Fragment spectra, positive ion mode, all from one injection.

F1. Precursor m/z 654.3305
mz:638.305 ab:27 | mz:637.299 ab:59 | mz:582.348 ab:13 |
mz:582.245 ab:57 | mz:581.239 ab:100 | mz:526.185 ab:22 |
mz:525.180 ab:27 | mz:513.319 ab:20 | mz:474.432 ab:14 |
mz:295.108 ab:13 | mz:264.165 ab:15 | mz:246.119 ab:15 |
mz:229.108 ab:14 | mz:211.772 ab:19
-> Tentative composition C33H54NO8P2+. This spectrum alone may not be enough to confirm it. Estimated probability 0.66. Observed at 523 s.
Structure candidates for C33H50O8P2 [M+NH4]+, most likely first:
- 0.34 CC(C)(C)c1ccc(OP2(=O)OCC3(CO2)COP(=O)(Oc2ccc(C(C)(C)C)cc2C(C)(C)C)OC3)c(C(C)(C)C)c1
- 0.66 other
Peak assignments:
- 637.299 C33H51O8P2+ (NH3 lost)
- 582.348 C31H54NO5P2+ (C2O3 lost)
- 581.239 C29H43O8P2+ (C4H11N lost)
- 525.180 C25H35O8P2+

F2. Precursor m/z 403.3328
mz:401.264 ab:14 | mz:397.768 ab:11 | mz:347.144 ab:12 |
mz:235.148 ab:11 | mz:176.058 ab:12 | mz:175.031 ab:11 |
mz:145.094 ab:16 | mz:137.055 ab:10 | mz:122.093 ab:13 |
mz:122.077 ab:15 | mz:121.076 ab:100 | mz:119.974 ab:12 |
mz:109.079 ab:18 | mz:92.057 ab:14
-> Tentative composition C25H43N2O2+. Observed at 599 s.

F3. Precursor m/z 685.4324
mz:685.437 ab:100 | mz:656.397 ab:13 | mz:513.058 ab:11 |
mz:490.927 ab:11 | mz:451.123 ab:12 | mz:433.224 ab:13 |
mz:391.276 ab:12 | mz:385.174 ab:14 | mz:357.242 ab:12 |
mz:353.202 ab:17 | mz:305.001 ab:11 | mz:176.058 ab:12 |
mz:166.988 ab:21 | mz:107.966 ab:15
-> Tentative composition C42H63NaO4P+. This ion alone may not settle the call. Observed at 448 s.

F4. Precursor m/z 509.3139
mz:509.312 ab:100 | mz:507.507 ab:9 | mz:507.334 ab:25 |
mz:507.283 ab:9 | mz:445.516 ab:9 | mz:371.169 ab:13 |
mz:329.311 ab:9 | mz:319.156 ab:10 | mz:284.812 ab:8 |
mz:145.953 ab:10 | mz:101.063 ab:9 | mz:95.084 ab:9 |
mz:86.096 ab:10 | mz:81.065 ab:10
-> Small ions: 86.096 C5H12N+. Often a marker: 86.096 (leucine or isoleucine immonium); isomers are possible. Observed at 603 s.

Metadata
Organism or sample type: Pseudomonas aeruginosa
Acquired on: maXis
Preparation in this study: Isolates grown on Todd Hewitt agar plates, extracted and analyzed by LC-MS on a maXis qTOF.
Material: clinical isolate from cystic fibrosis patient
Medium: Todd Hewitt agar
Study: CF Strains Todd Hewitt Agar
